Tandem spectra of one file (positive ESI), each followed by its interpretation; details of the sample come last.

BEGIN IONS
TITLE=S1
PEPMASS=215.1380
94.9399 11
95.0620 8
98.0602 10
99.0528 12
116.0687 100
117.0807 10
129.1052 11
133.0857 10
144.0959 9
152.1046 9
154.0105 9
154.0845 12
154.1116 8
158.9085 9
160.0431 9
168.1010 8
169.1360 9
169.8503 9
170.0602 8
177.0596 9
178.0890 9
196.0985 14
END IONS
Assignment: Ion formula probably C10H19N2O3+. Some main peaks are unassigned, so the spectrum may be mixed. Eluted at 36 s.

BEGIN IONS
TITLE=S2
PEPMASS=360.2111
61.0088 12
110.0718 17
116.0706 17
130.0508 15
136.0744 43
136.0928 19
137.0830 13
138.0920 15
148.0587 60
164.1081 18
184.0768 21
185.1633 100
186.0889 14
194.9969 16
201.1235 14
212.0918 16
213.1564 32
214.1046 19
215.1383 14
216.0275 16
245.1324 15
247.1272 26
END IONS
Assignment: C16H30N3O6+; most likely C16H29N3O6 as [M+H]+. No structure assigned. A better scan would help confirm this. (p = 0.74). Eluted at 41 s.

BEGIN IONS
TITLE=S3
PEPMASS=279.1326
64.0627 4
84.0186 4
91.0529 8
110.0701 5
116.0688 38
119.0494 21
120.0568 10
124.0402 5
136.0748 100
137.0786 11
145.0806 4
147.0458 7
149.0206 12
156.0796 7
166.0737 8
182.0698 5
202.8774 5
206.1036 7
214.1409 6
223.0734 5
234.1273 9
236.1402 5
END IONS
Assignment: C14H19N2O4+; most likely C14H18N2O4 as [M+H]+. No structure assigned. (p = 0.80). Eluted at 45 s.
Structure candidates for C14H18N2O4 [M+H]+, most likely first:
  tyrosyl-proline, NC(Cc1ccc(O)cc1)C(=O)N1CCCC1C(=O)O (10%)
  something else (90%)

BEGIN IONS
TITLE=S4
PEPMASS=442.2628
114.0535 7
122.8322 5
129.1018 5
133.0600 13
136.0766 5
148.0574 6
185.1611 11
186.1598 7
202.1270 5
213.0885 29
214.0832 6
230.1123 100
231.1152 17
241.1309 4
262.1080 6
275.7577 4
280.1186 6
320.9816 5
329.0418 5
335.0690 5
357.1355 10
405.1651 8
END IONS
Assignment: Ion formula probably C20H36N5O6+. A better scan would help confirm this. (p = 0.70). Eluted at 49 s.

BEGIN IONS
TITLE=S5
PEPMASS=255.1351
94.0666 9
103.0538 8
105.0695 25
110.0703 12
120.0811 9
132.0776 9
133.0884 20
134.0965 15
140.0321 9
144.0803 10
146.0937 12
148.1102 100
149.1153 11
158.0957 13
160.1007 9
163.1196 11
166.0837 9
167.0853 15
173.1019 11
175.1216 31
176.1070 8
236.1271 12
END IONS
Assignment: Ion formula probably C12H19N2O4+. A better scan would help confirm this. (p = 0.71). Eluted at 51 s.

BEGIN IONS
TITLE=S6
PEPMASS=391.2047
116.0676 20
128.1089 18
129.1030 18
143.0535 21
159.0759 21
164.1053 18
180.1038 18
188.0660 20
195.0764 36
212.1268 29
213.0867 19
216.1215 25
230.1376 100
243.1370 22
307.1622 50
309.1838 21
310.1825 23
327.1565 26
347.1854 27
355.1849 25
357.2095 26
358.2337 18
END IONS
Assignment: Ion formula probably C17H31N2O8+. A better scan would help confirm this. Eluted at 68 s.

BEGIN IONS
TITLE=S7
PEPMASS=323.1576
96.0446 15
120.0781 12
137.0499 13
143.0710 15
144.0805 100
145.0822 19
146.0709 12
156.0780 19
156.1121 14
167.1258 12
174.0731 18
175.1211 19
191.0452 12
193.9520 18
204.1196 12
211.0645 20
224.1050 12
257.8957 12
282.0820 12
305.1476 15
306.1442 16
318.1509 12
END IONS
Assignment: Precursor loses C8H13NO5 to 120.0781. Ion formula probably C16H23N2O5+. A better scan would help confirm this. Eluted at 73 s.

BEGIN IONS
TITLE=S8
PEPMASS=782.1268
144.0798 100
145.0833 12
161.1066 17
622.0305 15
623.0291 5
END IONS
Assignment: Low-mass fragments fit 161.1066 C10H13N2+, 144.0798 C10H10N+. No confident formula. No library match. Eluted at 86 s.

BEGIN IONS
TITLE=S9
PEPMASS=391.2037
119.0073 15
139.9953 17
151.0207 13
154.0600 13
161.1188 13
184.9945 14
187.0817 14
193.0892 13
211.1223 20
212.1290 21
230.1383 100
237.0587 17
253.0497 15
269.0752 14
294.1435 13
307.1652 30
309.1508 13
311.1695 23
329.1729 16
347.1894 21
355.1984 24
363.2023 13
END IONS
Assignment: No confident formula. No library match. Eluted at 98 s.

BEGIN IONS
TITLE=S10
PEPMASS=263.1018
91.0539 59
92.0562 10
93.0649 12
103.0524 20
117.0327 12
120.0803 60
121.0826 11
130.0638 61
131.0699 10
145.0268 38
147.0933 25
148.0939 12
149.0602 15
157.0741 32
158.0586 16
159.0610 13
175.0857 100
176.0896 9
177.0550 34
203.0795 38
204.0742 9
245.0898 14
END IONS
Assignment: Precursor loses H2O to 245.0898, C2H4O2 to 203.0795. [M+H]+ of C13H14N2O4; a weak lead is O=C(O)CC1NC(=O)C(Cc2ccccc2)NC1=O or something close to it. (p = 0.66). Eluted at 125 s.
Structure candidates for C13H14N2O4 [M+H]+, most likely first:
  O=C(O)CC1NC(=O)C(Cc2ccccc2)NC1=O (66%)
  6-amino-3-benzyl-1,4-oxazocane-2,5,8-trione, NC1CC(=O)OC(=O)C(Cc2ccccc2)NC1=O (4%)
  something else (30%)

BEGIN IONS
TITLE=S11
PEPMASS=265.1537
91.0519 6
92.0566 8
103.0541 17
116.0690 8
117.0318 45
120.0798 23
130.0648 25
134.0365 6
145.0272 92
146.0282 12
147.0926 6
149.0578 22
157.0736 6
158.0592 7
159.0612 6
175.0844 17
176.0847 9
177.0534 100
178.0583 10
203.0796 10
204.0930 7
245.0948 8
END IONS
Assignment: Likely Feruloylputrescine, COc1cc(C=CC(=O)NCCCCN)ccc1O (C14H20N2O3, [M+H]+). (p = 0.78). Eluted at 138 s.
Structure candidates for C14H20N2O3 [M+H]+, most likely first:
  Feruloylputrescine, COc1cc(C=CC(=O)NCCCCN)ccc1O (78%)
  4,4-diamino-1-(4-hydroxy-3-methoxyphenyl)hept-1-en-3-one, CCCC(N)(N)C(=O)C=Cc1ccc(O)c(OC)c1 (3%)
  something else (19%)

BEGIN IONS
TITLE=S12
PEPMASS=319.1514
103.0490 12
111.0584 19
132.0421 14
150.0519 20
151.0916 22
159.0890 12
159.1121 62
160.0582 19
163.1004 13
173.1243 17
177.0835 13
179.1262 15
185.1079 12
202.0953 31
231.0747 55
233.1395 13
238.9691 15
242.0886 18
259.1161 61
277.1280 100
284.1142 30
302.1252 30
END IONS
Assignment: Precursor loses H2O + NH3 to 284.1142. Ion formula probably C14H19N6O3+. A better scan would help confirm this. (p = 0.71). Eluted at 140 s.

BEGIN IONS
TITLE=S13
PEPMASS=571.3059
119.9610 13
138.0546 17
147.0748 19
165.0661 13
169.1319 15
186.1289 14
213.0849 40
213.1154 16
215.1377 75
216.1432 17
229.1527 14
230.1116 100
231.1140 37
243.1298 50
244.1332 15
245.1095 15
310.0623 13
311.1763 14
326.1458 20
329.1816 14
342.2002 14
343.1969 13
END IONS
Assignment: C25H43N6O9+; most likely C25H42N6O9 as [M+H]+. No structure assigned. A better scan would help confirm this. (p = 0.92). Eluted at 149 s.
Structure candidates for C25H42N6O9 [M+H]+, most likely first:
  CCC(C)C(NC(=O)C(N)CCC(=O)O)C(=O)NC(C(=O)N1CCCC1C(=O)NC(CC(N)=O)C(=O)O)C(C)C (44%)
  something else (56%)

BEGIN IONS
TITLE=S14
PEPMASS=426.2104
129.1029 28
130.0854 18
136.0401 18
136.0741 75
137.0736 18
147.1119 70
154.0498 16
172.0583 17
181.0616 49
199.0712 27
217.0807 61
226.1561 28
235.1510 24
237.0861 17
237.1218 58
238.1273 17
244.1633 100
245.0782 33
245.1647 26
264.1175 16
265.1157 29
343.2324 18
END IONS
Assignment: Low-mass fragments fit 154.0498 C7H8NO3+, 147.1119 C6H15N2O2+. No confident formula. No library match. Eluted at 157 s.

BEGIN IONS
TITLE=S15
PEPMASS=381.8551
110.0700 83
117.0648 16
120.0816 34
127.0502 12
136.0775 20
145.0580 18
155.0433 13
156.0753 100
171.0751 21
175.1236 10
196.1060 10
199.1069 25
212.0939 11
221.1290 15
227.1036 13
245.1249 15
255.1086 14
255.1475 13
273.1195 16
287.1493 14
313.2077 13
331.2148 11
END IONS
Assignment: Low-mass fragments fit 171.0751 C7H11N2O3+, 156.0753 C6H10N3O2+, 117.0648 C4H9N2O2+, 110.0700 C5H8N3+. Commonly read as 110.0700 (histidine immonium), though other structures fit. No confident formula. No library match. Eluted at 165 s.

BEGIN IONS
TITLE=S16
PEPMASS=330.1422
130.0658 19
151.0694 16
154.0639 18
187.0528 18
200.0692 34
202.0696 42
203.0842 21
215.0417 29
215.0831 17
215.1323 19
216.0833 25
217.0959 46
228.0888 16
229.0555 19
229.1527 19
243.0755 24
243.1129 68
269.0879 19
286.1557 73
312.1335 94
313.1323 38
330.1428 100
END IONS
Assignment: Ion formula probably C17H20N3O4+. A better scan would help confirm this. Eluted at 166 s.

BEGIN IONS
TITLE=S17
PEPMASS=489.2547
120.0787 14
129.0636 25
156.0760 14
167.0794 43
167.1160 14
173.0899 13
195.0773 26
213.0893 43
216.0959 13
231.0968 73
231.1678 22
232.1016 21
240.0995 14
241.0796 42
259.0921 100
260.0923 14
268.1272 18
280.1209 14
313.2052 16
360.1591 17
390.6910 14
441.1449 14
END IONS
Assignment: Ion formula probably C21H37N4O9+. (p = 0.56). Eluted at 170 s.

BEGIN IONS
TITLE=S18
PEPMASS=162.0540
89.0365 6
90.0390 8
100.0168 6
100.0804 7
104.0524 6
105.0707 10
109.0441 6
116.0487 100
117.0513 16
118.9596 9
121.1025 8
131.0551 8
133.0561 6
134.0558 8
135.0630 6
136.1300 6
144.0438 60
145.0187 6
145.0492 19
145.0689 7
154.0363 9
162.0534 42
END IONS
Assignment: Precursor loses H2O to 144.0438, CH2O2 to 116.0487. C9H8NO2+; most likely C9H7NO2 as [M+H]+. No structure assigned. A better scan would help confirm this. (p = 0.89). Eluted at 172 s.
Structure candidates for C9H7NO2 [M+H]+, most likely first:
  2,8-Quinolinediol, O=c1ccc2cccc(O)c2[nH]1 (6%)
  3-hydroxy-1H-quinolin-2-one, O=c1[nH]c2ccccc2cc1O (4%)
  Quinoline-4,8-diol, Oc1ccnc2c(O)cccc12 (3%)
  something else (87%)

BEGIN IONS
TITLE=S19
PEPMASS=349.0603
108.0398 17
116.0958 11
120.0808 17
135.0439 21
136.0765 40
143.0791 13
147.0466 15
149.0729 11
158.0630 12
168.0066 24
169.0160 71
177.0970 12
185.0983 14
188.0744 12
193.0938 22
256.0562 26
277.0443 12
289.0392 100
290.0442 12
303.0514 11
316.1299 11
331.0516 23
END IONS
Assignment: Precursor loses C2H4O2 to 289.0392. Ion formula probably C14H13N4O5S+. A better scan would help confirm this. Eluted at 174 s.

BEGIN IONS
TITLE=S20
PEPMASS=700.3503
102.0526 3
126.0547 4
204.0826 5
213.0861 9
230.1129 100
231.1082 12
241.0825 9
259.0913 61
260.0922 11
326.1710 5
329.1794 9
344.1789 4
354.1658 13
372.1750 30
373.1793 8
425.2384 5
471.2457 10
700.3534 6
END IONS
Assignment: [M+H]+ of C30H49N7O12; a weak lead is CCC(C)C(NC(=O)C(CCC(=O)O)NC(=O)C(N)CCC(=O)O)C(=O)NC(C(=O)N1CCCC1C(=O)NC(CC(N)=O)C(=O)O)C(C)C or something close to it. (p = 0.52). Eluted at 178 s.
Structure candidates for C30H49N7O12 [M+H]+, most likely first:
  CCC(C)C(NC(=O)C(CCC(=O)O)NC(=O)C(N)CCC(=O)O)C(=O)NC(C(=O)N1CCCC1C(=O)NC(CC(N)=O)C(=O)O)C(C)C (33%)
  something else (67%)

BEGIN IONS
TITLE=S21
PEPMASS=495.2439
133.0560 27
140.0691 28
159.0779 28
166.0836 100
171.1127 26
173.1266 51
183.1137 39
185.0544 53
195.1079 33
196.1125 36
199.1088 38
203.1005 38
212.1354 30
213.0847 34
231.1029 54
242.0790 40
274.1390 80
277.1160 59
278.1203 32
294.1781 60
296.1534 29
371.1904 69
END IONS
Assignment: C23H35N4O8+; most likely C23H34N4O8 as [M+H]+. No structure assigned. A better scan would help confirm this. (p = 0.88). Eluted at 184 s.
Structure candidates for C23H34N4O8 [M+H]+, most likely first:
  CC(C)C(N)C(=O)NC(C(=O)NC(CCC(=O)O)C(=O)NC(Cc1ccccc1)C(=O)O)C(C)O (in silico) (14%)
  something else (86%)

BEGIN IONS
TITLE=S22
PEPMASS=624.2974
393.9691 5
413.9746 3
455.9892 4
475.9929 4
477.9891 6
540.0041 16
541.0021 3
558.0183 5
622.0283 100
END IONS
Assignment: Ion formula probably C25H43N7NaO10+. Another ion of the same compound would help confirm this. Some main peaks are unassigned, so the spectrum may be mixed. Eluted at 185 s.

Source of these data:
Listed for the study as a whole: Homo sapiens, Rattus norvegicus
Acquired on: maXis
Preparation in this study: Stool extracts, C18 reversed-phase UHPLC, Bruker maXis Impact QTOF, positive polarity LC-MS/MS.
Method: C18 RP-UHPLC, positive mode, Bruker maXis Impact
Material: stool
Study: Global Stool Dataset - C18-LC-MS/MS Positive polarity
Tags: Stool
